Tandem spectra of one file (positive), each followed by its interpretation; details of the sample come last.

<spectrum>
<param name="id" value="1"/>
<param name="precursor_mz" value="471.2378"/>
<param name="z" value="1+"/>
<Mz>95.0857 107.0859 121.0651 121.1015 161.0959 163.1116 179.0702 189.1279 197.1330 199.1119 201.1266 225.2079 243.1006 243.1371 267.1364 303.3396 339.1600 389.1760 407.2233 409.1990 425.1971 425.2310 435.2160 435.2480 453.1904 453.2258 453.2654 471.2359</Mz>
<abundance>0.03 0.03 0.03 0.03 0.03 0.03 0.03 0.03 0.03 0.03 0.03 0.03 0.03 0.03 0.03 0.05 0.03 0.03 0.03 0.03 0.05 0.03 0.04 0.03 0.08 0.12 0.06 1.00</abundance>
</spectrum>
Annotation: Neutral losses: C2H6O to 425.1971, CH2O2 + H2O to 407.2233. Fragments with one fitting formula: 121.1015 C9H13+, 121.0651 C8H9O+, 107.0859 C8H11+, 95.0857 C7H11+. Observed at 10.0 min.

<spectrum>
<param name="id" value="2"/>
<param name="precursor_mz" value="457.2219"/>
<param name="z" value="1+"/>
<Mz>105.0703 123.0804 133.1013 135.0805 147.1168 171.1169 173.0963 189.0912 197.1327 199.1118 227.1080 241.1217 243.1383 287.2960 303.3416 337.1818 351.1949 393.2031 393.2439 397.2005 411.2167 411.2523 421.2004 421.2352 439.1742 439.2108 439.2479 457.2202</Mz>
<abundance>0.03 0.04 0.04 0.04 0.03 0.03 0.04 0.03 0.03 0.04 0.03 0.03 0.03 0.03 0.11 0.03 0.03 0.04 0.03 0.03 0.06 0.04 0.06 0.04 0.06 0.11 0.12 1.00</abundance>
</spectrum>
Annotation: Fragments with one fitting formula: 171.1169 C13H15+, 133.1013 C10H13+, 105.0703 C8H9+. Observed at 10.0 min.

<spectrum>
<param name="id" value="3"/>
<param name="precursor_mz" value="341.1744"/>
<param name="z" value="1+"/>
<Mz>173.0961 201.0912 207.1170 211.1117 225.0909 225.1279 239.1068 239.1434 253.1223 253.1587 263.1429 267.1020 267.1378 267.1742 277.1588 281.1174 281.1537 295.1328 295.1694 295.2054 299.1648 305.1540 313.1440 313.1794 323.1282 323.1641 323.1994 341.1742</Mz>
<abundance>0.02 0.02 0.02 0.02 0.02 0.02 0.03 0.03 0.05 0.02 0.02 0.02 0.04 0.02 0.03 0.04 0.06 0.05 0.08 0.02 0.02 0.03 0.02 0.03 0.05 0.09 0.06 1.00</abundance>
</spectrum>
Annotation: The ion is C21H25O4+. (p = 0.97). Observed at 10.0 min.
Peak assignments: 173.0961 = C12H13O+ loss of C9H12O3 | 201.0912 = C13H13O2+ loss of C8H12O2 | 207.1170 = C16H15+ loss of C5H10O4 | 211.1117 = C15H15O+ loss of C6H10O3 | 225.1279 = C16H17O+ loss of C5H8O3 | 239.1068 = C16H15O2+ loss of C5H10O2 | 239.1434 = C17H19O+ loss of C4H6O3 | 267.1020 = C17H15O3+ loss of C4H10O | 277.1588 = C20H21O+ loss of CH2O2 + H2O | 281.1174 = C18H17O3+ loss of C3H8O | 281.1537 = C19H21O2+ loss of C2H4O2 | 295.1694 = C20H23O2+ loss of CH2O2 | 299.1648 = C19H23O3+ loss of C2H2O | 305.1540 = C21H21O2+ loss of 2 H2O | 313.1440 = C19H21O4+ loss of C2H4 | 341.1742 = C21H25O4+ (precursor)

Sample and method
Mass spectrometer: Orbitrap QExactive HF
Study design: Interlaboratory comparison of LC-MS/MS analysis of marine dissolved organic matter and algal extracts. Samples include algal extract, a marine DOM mixture, and their mixtures at different ratios, with blanks and QC.
Preparation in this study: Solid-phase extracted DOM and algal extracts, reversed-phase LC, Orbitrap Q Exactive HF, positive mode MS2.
Sample: material: Suwannee River NOM reference standard; run type: standard
Data set: DOM Interlab-LCMS 2021 - lab15
Keywords: DOM, Interlab Study
